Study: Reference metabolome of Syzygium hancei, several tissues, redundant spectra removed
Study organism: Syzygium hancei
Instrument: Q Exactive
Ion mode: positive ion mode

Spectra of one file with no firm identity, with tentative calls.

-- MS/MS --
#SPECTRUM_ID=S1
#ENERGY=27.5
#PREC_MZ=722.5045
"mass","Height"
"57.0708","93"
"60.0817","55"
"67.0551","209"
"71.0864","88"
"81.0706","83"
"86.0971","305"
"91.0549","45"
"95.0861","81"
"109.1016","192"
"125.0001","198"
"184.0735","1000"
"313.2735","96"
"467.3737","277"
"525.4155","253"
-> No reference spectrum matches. No formula scored well. By mass alone: 109.1016 C8H13+, 95.0861 C7H11+.

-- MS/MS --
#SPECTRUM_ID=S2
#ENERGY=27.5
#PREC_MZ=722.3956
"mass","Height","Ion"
"67.0550","123","C5H7+"
"79.0550","135","C6H7+"
"81.0342","354","C5H5O+"
"81.0706","130","C6H9+"
"83.0862","106","C6H11+"
"91.0549","132","C7H7+"
"93.0704","116","C7H9+"
"95.0497","132","C6H7O+"
"267.1594","241","C15H23O4+"
"283.1542","193","C15H23O5+"
"383.2218","173","C24H31O4+"
"457.2588","271",""
"475.2694","1000",""
"493.2802","112",""
-> Ion formula probably C34H60NO15+.

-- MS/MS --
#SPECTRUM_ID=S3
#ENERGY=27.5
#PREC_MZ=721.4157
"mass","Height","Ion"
"67.0551","488","C5H7+"
"79.0549","442","C6H7+"
"81.0342","757","C5H5O+"
"81.0706","554","C6H9+"
"91.0549","578","C7H7+"
"97.0654","414","C6H9O+"
"105.0704","667","C8H9+"
"119.0859","414","C9H11+"
"133.1013","369","C10H13+"
"275.2007","1000","C18H27O2+"
"349.2376","417","C21H33O4+"
"429.2129","403","C21H33O9+"
"541.3528","560","C33H49O6+"
"703.4044","477",""
-> Ion C39H61O12+, likely [M+H]+ of C39H60O12; structure open.
